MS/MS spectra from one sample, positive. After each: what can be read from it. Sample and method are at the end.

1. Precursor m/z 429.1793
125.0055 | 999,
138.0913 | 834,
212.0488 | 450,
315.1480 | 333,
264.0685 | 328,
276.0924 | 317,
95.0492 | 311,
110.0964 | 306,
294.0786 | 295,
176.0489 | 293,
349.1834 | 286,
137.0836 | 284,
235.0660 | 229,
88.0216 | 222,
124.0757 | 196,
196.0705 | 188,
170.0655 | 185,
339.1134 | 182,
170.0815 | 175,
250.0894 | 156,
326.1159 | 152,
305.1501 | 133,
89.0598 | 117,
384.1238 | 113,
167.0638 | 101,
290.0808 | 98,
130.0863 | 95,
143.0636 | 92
Small ions: 170.0815 C8H12NO3+, 138.0913 C8H12NO+, 130.0863 C6H12NO2+, 124.0757 C7H10NO+, 110.0964 C7H12N+, 95.0492 C6H7O+, 89.0598 C4H9O2+. Tentative formulas, best first: C18H29N4O6S+ 0.09. Retention 1.5 min.

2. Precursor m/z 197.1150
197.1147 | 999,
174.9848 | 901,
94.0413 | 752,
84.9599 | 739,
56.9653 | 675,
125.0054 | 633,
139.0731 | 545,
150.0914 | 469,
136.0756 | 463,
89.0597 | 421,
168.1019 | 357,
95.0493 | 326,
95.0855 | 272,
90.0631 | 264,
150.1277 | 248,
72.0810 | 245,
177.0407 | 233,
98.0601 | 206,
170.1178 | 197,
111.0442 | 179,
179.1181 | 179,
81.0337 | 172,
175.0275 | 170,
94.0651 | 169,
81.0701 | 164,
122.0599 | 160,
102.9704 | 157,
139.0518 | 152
Small ions: 150.0914 C9H12NO+, 89.0597 C4H9O2+, 72.0810 C4H10N+. Retention 1.6 min.

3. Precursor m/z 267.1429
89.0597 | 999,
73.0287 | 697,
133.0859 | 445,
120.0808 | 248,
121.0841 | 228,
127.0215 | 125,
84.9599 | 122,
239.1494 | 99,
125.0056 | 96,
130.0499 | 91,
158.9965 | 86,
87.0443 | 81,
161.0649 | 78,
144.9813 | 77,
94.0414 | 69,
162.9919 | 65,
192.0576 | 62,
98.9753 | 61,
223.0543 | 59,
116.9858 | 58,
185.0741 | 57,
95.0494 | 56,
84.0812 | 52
Mass differences fit C6H10O4 to 121.0841. Small ions: 130.0499 C5H8NO3+, 95.0494 C6H7O+, 89.0597 C4H9O2+, 87.0443 C4H7O2+, 84.0812 C5H10N+, 73.0287 C3H5O2+. Tentative formulas, best first: C11H23O7+ 0.25. Retention 1.5 min.

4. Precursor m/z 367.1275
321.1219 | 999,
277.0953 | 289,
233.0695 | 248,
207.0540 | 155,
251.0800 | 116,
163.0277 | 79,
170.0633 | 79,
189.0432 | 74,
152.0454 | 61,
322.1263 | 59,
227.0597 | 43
Mass differences fit CH2O2 to 321.1219. Tentative formulas, best first: C12H23N4O7S+ 0.46. Retention 1.5 min.

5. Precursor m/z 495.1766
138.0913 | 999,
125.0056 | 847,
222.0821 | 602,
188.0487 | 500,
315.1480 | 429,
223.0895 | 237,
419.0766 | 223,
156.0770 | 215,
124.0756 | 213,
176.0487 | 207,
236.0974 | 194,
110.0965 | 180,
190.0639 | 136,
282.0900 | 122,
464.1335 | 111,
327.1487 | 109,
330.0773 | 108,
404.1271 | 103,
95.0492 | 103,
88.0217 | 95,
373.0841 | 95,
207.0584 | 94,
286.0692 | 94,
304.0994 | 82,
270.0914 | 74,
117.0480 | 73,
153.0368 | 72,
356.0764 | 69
Mass differences fit CH5N to 464.1335. Small ions: 138.0913 C8H12NO+, 110.0965 C7H12N+, 95.0492 C6H7O+. Retention 1.5 min.

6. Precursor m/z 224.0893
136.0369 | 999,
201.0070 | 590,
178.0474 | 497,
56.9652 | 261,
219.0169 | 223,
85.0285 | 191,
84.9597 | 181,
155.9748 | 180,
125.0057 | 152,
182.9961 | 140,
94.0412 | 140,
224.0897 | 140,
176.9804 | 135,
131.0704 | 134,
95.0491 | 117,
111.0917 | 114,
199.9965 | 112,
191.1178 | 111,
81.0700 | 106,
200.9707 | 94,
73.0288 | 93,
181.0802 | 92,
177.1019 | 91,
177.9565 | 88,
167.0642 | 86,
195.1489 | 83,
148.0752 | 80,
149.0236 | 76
Ion formula probably C9H15NNaO4+. A better scan would help confirm this. Retention 1.6 min.

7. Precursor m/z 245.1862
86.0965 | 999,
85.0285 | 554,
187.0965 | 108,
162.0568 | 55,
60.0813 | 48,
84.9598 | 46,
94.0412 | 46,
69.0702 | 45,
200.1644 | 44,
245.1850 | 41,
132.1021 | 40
Tentatively Leucylleucine, CC(C)CC(N)C(=O)NC(CC(C)C)C(=O)O or a related isomer (C12H24N2O3, [M+H]+). Class: Carboxylic acids and derivatives. Estimated probability 0.53. Retention 1.5 min.
Ranked candidates for C12H24N2O3 [M+H]+: Leucylleucine, CC(C)CC(N)C(=O)NC(CC(C)C)C(=O)O (53%); H-Leu-Ile-OH, CCC(C)C(NC(=O)C(N)CC(C)C)C(=O)O (5%); H-Ile-Leu-OH, CCC(C)C(N)C(=O)NC(CC(C)C)C(=O)O (4%); Isoleucylisoleucine, CCC(C)C(N)C(=O)NC(C(=O)O)C(C)CC (3%); something else (35%)
Assigned peaks: 60.0813 C3H10N+; 69.0702 C5H9+; 85.0285 C4H5O2+; 86.0965 C5H12N+; 132.1021 C6H14NO2+; 200.1644 C11H22NO2+; 245.1850 C12H25N2O3+ (precursor)

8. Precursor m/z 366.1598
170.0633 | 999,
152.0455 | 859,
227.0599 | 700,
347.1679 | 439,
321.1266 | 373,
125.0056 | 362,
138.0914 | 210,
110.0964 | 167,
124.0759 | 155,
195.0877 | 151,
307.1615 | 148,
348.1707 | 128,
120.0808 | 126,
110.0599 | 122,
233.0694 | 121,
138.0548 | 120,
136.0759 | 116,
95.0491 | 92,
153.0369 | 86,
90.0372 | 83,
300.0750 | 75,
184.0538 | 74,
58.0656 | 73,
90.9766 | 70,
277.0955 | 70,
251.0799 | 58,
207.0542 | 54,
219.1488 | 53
Small ions: 138.0914 C8H12NO+, 136.0759 C8H10NO+, 124.0759 C7H10NO+, 120.0808 C8H10N+, 110.0964 C7H12N+, 95.0491 C6H7O+, 58.0656 C3H8N+. Retention 1.6 min.

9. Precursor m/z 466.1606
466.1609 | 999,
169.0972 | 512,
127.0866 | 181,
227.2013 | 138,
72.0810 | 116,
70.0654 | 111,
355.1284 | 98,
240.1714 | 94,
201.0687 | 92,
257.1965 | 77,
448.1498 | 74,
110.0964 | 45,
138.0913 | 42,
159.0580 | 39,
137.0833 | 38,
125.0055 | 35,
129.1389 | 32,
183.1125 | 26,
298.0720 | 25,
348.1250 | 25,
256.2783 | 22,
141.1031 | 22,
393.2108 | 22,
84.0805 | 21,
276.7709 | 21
Mass differences fit H2O to 448.1498. Small ions: 169.0972 C8H13N2O2+, 138.0913 C8H12NO+, 129.1389 C7H17N2+, 127.0866 C6H11N2O+, 110.0964 C7H12N+, 72.0810 C4H10N+, 70.0654 C4H8N+. Tentative formulas, best first: C25H28N3O2S2+ 0.20; C19H29N3NaO7S+ 0.10. Retention 1.6 min.

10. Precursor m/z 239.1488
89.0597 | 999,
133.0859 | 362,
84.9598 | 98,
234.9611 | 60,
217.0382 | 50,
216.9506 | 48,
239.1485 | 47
[M+H]+ of C10H22O6, probably pentaethylene glycol, OCCOCCOCCOCCOCCO. Estimated probability 0.85. Retention 1.5 min.
Ranked candidates for C10H22O6 [M+H]+: pentaethylene glycol, OCCOCCOCCOCCOCCO (85%); something else (15%)
Assigned peaks: 89.0597 C4H9O2+ from *CCOCCO; 239.1485 C10H23O6+ (precursor)

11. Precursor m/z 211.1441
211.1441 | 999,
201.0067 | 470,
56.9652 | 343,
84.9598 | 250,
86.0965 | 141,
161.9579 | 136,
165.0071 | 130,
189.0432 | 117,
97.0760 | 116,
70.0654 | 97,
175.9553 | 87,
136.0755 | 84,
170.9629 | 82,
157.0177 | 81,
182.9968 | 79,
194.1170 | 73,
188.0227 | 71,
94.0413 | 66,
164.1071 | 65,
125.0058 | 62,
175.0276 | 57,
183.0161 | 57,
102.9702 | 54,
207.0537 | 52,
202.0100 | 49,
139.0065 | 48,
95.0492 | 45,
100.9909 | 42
Likely formula C11H15NO2 ([M+NH4]+, ion C11H19N2O2+). Much of the strong signal is not assigned to this ion. Retention 1.6 min.

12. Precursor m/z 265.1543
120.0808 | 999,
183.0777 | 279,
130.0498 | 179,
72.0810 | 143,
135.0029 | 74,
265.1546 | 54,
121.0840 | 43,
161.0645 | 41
Tentatively Phenylalanylvaline, CC(C)C(NC(=O)C(N)Cc1ccccc1)C(=O)O or a related isomer (C14H20N2O3, [M+H]+). Estimated probability 0.60. Retention 1.6 min.
Ranked candidates for C14H20N2O3 [M+H]+: Phenylalanylvaline, CC(C)C(NC(=O)C(N)Cc1ccccc1)C(=O)O (60%); something else (40%)
Assigned peaks: 72.0810 C4H10N+; 120.0808 C8H10N+; 130.0498 C5H8NO3+; 265.1546 C14H21N2O3+ (precursor)

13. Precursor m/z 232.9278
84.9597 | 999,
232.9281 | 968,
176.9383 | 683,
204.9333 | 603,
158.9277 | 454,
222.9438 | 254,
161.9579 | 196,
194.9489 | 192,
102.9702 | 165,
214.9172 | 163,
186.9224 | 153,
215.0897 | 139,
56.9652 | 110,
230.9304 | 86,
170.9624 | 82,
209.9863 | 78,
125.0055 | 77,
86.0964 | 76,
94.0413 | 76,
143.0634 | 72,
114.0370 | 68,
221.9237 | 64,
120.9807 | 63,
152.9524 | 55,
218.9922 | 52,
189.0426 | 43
Reads as inorganic or metal-containing ion. Estimated probability 0.80. Retention 1.6 min.

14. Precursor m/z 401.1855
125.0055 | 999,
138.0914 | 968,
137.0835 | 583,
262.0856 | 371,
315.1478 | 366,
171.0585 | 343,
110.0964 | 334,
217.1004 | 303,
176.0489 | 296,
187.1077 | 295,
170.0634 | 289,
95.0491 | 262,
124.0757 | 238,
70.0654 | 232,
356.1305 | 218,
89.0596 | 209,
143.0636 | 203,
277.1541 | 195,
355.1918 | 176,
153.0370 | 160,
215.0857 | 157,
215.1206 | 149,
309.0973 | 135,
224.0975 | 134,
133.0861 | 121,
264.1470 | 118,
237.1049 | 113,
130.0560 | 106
Small ions: 138.0914 C8H12NO+, 124.0757 C7H10NO+, 110.0964 C7H12N+, 95.0491 C6H7O+, 89.0596 C4H9O2+, 70.0654 C4H8N+. Tentative formulas, best first: C17H29N4O5S+ 0.25. Retention 1.5 min.

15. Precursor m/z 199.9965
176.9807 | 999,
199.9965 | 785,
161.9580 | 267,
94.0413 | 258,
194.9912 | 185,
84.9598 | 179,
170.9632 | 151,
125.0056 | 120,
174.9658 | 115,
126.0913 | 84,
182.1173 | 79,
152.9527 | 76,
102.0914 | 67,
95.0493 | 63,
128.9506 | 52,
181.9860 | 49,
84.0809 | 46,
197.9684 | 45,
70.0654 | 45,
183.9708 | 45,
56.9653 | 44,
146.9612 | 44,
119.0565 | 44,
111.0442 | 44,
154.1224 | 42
Reads as inorganic or metal-containing ion. Estimated probability 0.80. Retention 1.5 min.

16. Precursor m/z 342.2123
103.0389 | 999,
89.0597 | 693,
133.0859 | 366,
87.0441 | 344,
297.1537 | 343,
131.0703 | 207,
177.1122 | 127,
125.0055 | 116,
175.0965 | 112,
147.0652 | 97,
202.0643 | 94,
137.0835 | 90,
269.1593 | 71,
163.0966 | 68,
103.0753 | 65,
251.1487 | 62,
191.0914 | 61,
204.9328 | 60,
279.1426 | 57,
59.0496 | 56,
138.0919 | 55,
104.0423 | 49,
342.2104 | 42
Tentatively CCOC(=O)COCCOCCOCCOCCOCCO or a related isomer (C14H28O8, [M+NH4]+). Estimated probability 0.51. Retention 1.6 min.
Ranked candidates for C14H28O8 [M+NH4]+: CCOC(=O)COCCOCCOCCOCCOCCO (42%); something else (58%)
Assigned peaks: 59.0496 C3H7O+; 87.0441 C4H7O2+; 89.0597 C4H9O2+; 103.0389 C4H7O3+; 103.0753 C5H11O2+; 131.0703 C6H11O3+; 147.0652 C6H11O4+; 163.0966 C7H15O4+; 175.0965 C8H15O4+; 177.1122 C8H17O4+; 251.1487 C11H23O6+; 269.1593 C11H25O7+; 279.1426 C12H23O7+; 297.1537 C12H25O8+; 342.2104 C14H32NO8+ (precursor)

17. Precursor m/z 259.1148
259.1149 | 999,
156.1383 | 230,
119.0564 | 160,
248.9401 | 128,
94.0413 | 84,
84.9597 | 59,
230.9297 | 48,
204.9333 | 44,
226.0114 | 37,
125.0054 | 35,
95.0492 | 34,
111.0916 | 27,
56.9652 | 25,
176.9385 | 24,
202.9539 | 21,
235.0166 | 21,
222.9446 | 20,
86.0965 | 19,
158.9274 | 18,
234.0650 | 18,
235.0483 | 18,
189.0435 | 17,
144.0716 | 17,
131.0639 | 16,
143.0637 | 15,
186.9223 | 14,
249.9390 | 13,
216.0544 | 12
Ion formula C10H20NaO6+; adduct and structure open. Another ion of the same compound would help confirm this. Retention 1.7 min.

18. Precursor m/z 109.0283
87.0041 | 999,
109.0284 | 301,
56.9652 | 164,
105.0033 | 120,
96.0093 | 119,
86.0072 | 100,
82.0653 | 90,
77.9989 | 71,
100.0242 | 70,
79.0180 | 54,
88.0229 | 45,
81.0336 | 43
Ion formula probably C6H5O2+. The call may need more than this one scan. Much of the strong signal is not assigned to this ion. Retention 1.5 min.

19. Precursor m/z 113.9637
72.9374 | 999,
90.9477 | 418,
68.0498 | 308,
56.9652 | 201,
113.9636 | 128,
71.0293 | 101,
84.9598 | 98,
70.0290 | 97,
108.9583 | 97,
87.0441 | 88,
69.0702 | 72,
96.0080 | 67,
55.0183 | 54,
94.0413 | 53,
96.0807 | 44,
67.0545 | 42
Likely iron adduct ion: FeC2H4NO+. Estimated probability 0.97. Retention 1.6 min.

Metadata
Organism or sample type: Homo sapiens
MS platform: Q Exactive
Study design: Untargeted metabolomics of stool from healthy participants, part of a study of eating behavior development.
Clinical group: healthy
Extract: ethanol-water (9:1)
Material: stool
Method: C18 RP-UHPLC, Q Exactive, positive mode
Project: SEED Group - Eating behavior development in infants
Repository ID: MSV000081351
